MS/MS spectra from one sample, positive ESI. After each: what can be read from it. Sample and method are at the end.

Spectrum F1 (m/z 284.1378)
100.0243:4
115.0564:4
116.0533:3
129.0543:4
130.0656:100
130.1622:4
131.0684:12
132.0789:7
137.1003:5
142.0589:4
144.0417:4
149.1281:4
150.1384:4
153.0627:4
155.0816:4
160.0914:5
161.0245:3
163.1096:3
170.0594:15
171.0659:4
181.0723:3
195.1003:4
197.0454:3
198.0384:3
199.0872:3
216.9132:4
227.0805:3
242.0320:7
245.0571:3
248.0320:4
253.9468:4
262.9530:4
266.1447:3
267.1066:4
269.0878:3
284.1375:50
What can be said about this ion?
Tentative composition C16H18N3O2+. Retention 241 s.
Structure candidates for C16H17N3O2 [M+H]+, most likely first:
cyclo(L-Trp-L-Pro), O=C1NC(Cc2c[nH]c3ccccc23)C(=O)N2CCCC12, p=0.34
other, p=0.66
Assigned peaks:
130.0656 = C9H8N+
132.0789 = C9H10N+
155.0816 = C7H11N2O2+
170.0594 = C11H8NO+
284.1375 = precursor

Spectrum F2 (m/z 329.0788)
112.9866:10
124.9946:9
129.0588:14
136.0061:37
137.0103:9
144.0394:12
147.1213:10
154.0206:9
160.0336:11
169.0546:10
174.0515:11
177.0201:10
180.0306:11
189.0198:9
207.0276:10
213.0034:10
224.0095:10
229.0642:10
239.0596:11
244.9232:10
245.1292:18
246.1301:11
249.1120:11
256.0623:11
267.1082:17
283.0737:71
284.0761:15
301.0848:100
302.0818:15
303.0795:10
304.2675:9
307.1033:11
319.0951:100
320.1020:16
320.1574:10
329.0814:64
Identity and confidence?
Losses from the precursor: CH2O2 to 283.0737, HPO3 to 249.1120. No formula scored well. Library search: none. Retention 226 s.

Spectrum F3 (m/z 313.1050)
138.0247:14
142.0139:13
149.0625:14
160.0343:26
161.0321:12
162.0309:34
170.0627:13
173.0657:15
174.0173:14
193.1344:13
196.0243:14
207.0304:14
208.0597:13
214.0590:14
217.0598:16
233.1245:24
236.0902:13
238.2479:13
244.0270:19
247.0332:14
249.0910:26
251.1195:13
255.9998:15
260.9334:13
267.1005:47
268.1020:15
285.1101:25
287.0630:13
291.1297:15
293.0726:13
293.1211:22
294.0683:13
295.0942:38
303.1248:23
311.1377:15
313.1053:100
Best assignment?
Tentative composition C18H17O5+. A better scan would help confirm this. Some main peaks are unassigned, so the spectrum may be mixed. Retention 200 s.

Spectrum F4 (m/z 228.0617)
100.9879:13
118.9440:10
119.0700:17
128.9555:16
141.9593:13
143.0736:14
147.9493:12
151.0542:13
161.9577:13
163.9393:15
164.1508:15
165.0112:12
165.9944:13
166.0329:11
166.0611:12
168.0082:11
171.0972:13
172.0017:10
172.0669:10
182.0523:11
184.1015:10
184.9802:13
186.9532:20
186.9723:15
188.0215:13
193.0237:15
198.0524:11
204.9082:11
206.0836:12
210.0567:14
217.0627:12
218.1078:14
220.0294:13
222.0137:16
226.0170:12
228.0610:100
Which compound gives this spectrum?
The ion is C11H11NNaO3+. Another ion of the same compound would help confirm this. Some main peaks are unassigned, so the spectrum may be mixed. Retention 221 s.

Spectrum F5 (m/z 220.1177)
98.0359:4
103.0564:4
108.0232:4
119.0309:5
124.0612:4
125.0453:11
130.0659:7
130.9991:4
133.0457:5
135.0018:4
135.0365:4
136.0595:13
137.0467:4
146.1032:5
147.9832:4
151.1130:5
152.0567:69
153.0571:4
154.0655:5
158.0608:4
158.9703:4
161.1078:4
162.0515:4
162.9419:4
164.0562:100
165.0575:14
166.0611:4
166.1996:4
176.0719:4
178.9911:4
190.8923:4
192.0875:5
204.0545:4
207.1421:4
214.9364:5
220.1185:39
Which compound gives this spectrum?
Ion C10H14N5O+, likely [M+H]+ of C10H13N5O; structure open. Retention 234 s.
Assigned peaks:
125.0453 = C4H5N4O+
152.0567 = C5H6N5O+
164.0562 = C6H6N5O+
192.0875 = C8H10N5O+
220.1185 = precursor

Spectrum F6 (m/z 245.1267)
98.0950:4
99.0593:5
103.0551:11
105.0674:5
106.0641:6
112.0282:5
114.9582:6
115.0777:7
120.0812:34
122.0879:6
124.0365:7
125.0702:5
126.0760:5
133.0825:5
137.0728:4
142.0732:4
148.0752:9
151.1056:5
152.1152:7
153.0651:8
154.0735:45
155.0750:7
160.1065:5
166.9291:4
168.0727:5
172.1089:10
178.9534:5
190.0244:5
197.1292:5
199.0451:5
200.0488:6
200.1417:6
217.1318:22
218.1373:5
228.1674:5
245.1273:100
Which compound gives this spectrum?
The ion is C14H17N2O2+. A better scan would help confirm this. Retention 214 s.
Structure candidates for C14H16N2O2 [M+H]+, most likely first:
cyclo(L-Phe-D-Pro), O=C1NC(Cc2ccccc2)C(=O)N2CCCC12, p=0.21
other, p=0.79
Assigned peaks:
98.0950 = C6H12N+
103.0551 = C8H7+
105.0674 = C3H9N2O2+
106.0641 = C7H8N+
120.0812 = C8H10N+
125.0702 = C6H9N2O+
148.0752 = C9H10NO+
153.0651 = C7H9N2O2+
217.1318 = C13H17N2O+
245.1273 = precursor

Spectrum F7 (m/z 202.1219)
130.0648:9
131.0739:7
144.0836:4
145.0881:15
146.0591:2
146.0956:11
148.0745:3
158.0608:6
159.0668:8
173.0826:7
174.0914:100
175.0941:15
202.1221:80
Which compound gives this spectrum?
Tentatively 6-ethoxy-2,4-dimethylquinoline, CCOc1ccc2nc(C)cc(C)c2c1 (C13H15NO, [M+H]+). Retention 230 s.
Structure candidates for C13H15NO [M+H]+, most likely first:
6-ethoxy-2,4-dimethylquinoline, CCOc1ccc2nc(C)cc(C)c2c1, p=0.66
other, p=0.34
Assigned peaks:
130.0648 = C9H8N+
146.0956 = C10H12N+
158.0608 = C10H8NO+
174.0914 = C11H12NO+
202.1221 = precursor

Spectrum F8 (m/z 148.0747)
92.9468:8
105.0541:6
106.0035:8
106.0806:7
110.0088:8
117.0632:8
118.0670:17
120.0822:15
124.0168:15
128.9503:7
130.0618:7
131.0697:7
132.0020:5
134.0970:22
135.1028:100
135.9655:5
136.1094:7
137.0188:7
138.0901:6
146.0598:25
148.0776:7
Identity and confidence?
Tentative composition C9H10NO+. Possibly formed in the source. Some main peaks are unassigned, so the spectrum may be mixed. Retention 231 s.

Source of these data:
Source: Actinomyces meyeri
Instrument: maXis
Material: biofilm extract
Title: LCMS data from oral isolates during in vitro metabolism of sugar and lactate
